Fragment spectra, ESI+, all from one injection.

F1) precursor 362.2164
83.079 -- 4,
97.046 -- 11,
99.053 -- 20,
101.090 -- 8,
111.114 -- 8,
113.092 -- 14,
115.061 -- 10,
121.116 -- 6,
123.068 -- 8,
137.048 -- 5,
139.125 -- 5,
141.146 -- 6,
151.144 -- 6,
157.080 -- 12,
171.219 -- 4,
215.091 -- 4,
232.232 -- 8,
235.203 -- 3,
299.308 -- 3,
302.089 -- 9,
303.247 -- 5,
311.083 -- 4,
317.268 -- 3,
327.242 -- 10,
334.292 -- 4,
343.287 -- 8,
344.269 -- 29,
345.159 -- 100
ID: The ion is C17H32NO7+. A better scan would help confirm this. Much of the strong signal is not assigned to this ion. Retention 437 s.

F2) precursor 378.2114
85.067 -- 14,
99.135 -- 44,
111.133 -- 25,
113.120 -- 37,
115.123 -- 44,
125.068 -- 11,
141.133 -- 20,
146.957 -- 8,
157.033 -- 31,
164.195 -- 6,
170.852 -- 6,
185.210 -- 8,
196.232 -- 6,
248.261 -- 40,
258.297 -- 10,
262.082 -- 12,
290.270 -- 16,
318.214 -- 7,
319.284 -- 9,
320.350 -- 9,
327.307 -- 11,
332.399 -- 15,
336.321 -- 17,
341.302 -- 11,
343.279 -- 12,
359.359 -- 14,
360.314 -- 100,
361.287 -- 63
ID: Best ion formula, uncertain: C17H32NO8+. A better scan would help confirm this. Much of the strong signal is not assigned to this ion. Retention 422 s.

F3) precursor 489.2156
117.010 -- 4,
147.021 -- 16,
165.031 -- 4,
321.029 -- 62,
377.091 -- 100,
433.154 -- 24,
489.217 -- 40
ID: Mass differences fit C4H8 to 433.154. Candidate ion formulas, none certain: C28H35NaO4P+ (score 0.19, explains 100%). Retention 453 s.

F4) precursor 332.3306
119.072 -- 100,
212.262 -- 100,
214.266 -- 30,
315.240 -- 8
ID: Best ion formula, uncertain: C23H42N+. A better scan would help confirm this. Retention 446 s.

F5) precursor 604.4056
103.039 -- 100 <C4H7O3+>,
121.065 -- 12 <C8H9O+>,
133.086 -- 8 <C6H13O3+>,
147.065 -- 9 <C6H11O4+>,
147.081 -- 5 <C10H11O+>,
149.096 -- 3,
165.091 -- 15 <C10H13O2+>,
209.117 -- 6 <C12H17O3+>,
235.117 -- 3,
247.206 -- 19 <C17H27O+>,
291.232 -- 25 <C19H31O2+>
ID: Tentatively CCCCCCCCCc1ccc(OCCOCCOCCOCCOCCOCCOCCOCC(=O)O)cc1 (C31H54O10, [M+NH4]+). Retention 426 s.
Candidates for C31H54O10 [M+NH4]+, with the chance of each: CCCCCCCCCc1ccc(OCCOCCOCCOCCOCCOCCOCCOCC(=O)O)cc1: 64% | CCC(C)CCC(CC)c1ccc(OCCOCCOCCOCCOCCOCCOCCOCC(=O)O)cc1: 6% | none of these: 30%

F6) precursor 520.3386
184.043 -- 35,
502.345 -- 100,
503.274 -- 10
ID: The ion is C26H51NO7P+. A better scan would help confirm this. Much of the strong signal is not assigned to this ion. Retention 423 s.

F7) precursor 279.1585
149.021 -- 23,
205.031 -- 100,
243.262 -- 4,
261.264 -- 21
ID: The ion is C16H23O4+. A better scan would help confirm this. Much of the strong signal is not assigned to this ion. Retention 422 s.

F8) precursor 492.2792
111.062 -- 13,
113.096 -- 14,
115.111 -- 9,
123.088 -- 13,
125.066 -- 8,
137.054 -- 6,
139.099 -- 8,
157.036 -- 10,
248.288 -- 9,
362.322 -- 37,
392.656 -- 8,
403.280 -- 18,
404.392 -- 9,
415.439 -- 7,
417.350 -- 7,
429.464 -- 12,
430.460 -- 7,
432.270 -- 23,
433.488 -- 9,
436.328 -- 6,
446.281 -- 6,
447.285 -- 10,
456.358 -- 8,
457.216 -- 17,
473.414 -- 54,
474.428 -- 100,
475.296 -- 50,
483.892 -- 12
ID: The ion is C23H42NO10+. A better scan would help confirm this. Much of the strong signal is not assigned to this ion. Retention 424 s.

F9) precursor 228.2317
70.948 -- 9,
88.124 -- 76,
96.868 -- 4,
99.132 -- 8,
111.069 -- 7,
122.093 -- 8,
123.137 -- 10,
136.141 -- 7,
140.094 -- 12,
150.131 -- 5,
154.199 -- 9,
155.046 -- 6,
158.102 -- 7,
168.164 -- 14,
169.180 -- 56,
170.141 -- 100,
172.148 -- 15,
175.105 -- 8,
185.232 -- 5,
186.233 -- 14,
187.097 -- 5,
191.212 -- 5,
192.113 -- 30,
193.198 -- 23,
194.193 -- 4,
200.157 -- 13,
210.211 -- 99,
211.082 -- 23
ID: Best ion formula, uncertain: C14H30NO+. A better scan would help confirm this. Much of the strong signal is not assigned to this ion. Retention 461 s.

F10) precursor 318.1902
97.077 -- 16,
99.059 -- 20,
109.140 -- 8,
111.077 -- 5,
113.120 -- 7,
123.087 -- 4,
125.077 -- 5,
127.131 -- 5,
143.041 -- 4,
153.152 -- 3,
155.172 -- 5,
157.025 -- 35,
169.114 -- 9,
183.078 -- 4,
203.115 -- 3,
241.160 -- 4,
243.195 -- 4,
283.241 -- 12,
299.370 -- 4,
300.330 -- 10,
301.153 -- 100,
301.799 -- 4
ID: The ion is C15H28NO6+. A better scan would help confirm this. Retention 451 s.

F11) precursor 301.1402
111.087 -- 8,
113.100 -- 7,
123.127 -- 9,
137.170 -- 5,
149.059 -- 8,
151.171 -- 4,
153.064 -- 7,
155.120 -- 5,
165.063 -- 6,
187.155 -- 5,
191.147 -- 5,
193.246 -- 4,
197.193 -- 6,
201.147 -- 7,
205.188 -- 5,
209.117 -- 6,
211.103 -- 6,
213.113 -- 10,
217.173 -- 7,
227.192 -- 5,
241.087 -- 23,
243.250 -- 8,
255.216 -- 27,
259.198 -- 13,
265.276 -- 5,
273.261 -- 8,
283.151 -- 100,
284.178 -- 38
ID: Best ion formula, uncertain: C16H22NaO4+. Much of the strong signal is not assigned to this ion. Retention 450 s.

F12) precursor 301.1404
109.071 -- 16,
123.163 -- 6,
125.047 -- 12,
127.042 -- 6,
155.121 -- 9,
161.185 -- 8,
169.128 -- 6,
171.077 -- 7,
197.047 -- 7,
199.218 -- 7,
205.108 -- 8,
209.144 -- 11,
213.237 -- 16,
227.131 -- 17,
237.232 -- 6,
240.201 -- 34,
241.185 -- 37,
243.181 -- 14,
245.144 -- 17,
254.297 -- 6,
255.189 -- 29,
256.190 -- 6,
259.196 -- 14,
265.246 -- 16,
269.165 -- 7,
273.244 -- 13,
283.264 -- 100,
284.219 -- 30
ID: The ion is C16H22NaO4+. A better scan would help confirm this. Much of the strong signal is not assigned to this ion. Retention 429 s.

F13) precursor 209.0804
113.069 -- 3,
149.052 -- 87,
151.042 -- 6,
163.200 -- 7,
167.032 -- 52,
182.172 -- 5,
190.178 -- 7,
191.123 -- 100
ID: Best ion formula, uncertain: C11H13O4+. A better scan would help confirm this. Much of the strong signal is not assigned to this ion. Retention 431 s.

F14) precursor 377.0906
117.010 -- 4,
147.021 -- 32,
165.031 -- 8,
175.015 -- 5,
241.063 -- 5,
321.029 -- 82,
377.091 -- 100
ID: Reads as calcium adduct ion (CaC17H21O7+). Retention 457 s.

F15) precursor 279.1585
148.993 -- 20,
205.160 -- 100 <C14H21O+>,
219.171 -- 4,
221.256 -- 3,
243.281 -- 5,
261.239 -- 23
ID: Likely formula C16H22O4 ([M+H]+, ion C16H23O4+). Class: Benzene and substituted derivatives. A better scan would help confirm this. Retention 454 s.
Candidates for C16H22O4 [M+H]+, with the chance of each: Dibutyl phthalate, CCCCOC(=O)c1ccccc1C(=O)OCCCC: 30% | Diisobutyl phthalate, CC(C)COC(=O)c1ccccc1C(=O)OCC(C)C: 5% | Octyl hydrogen phthalate, CCCCCCCCOC(=O)c1ccccc1C(=O)O: 3% | Di-tert-butyl phthalate, CC(C)(C)OC(=O)c1ccccc1C(=O)OC(C)(C)C: 3% | MEHP, CCCCC(CC)COC(=O)c1ccccc1C(=O)O: 3% | none of these: 56%

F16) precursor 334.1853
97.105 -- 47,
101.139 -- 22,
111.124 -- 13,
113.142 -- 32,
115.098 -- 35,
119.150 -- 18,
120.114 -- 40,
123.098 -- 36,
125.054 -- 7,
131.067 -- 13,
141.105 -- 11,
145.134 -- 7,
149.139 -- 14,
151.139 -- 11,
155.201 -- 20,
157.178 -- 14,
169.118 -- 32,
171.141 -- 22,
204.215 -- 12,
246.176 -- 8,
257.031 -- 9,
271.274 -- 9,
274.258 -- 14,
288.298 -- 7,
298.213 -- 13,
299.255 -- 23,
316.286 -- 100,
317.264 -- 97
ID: Low-mass fragments fit 149.139 C5H17N4O+, 145.134 C7H17N2O+, 115.098 C4H11N4+. Retention 451 s.

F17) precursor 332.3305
119.086 -- 75 <C9H11+>,
212.237 -- 33 <C14H30N+>,
332.331 -- 100 <precursor>
ID: [M]+ of C23H42N; probably dodecyl-[(4-ethylphenyl)methyl]-dimethylazanium, CCCCCCCCCCCC[N+](C)(C)Cc1ccc(CC)cc1 or a near isomer. Retention 414 s.
Candidates for C23H42N [M]+, with the chance of each: dodecyl-[(4-ethylphenyl)methyl]-dimethylazanium, CCCCCCCCCCCC[N+](C)(C)Cc1ccc(CC)cc1: 72% | none of these: 28%

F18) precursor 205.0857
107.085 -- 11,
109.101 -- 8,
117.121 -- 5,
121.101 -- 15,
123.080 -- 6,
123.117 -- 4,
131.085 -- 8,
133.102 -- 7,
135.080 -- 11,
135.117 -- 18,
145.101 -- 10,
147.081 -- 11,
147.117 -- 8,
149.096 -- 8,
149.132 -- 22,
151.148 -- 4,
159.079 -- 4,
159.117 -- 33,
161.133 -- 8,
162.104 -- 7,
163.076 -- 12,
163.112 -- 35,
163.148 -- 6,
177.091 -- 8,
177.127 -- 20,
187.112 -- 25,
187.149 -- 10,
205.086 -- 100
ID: Best ion formula, uncertain: C12H13O3+. A better scan would help confirm this. Retention 425 s.

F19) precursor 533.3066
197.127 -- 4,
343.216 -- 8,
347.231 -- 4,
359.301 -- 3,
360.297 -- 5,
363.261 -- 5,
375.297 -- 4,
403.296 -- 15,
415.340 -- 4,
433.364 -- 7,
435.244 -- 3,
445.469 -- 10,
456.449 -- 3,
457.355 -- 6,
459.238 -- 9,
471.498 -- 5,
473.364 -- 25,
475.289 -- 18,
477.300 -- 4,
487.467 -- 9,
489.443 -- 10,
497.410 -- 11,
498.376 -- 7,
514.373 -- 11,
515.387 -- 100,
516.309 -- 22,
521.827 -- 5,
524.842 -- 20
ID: Best ion formula, uncertain: C28H46NaO8+. A better scan would help confirm this. Much of the strong signal is not assigned to this ion. Retention 448 s.

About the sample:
Sample origin: Homo sapiens
Instrument: LTQ Orbitrap Velos
Sample metadata: time: 72 h; method: lipidomics LC-MS/MS positive mode, LTQ Orbitrap Velos; extract: chloroform/methanol lipid phase (MPLEx); material: hepatocarcinoma cell line cells; treatment: mock infection (no virus)
Study: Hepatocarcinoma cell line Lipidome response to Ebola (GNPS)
